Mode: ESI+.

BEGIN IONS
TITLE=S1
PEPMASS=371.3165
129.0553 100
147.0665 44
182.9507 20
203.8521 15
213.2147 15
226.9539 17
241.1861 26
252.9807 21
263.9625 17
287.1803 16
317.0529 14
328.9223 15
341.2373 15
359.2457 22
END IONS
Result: Tentative composition C22H43O4+. Much of the strong signal is not assigned to this ion. tR 30 s.

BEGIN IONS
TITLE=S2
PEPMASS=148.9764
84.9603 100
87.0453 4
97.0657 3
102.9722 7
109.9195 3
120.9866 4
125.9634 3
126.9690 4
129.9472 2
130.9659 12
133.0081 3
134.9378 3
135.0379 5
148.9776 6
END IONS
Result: Probably not a sample metabolite as such: iron adduct ion, FeC2H7NO3+. tR 35 s.

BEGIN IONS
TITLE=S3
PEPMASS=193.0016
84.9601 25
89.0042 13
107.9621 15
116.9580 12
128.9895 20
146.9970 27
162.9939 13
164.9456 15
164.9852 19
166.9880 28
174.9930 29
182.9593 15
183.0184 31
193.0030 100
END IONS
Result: Mass differences fit H2O to 174.9930, CH2O2 to 146.9970. No confident formula. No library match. tR 36 s.

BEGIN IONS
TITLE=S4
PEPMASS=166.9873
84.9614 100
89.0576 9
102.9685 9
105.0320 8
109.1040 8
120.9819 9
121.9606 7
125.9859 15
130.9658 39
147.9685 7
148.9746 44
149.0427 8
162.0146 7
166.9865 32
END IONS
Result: Reads as inorganic or metal-containing ion. tR 38 s.

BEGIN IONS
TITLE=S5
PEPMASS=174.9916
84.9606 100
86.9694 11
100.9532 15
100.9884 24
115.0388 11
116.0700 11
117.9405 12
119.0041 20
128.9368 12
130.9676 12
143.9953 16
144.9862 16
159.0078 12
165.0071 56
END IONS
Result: Probably not a sample metabolite as such: calcium adduct ion, CaC4H7O5+. This scan alone may not settle the call. tR 39 s.

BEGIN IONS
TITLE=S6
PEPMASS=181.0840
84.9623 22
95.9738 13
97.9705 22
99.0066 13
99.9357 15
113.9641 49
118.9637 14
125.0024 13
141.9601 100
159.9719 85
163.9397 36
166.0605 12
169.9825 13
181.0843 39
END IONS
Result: Reads as inorganic or metal-containing ion. This scan alone may not settle the call. tR 42 s.

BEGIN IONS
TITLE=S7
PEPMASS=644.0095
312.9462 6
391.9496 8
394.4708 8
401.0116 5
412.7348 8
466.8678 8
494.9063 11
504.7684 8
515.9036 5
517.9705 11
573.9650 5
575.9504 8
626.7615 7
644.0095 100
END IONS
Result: Reads as inorganic or metal-containing ion. tR 51 s.

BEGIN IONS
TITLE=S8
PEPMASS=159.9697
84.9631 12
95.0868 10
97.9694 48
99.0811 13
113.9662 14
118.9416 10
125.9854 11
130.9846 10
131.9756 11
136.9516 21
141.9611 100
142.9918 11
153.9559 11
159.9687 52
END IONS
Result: Reads as inorganic or metal-containing ion. tR 57 s.

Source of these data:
Mass spectrometer: maXis 4G
Run type: blank
Title: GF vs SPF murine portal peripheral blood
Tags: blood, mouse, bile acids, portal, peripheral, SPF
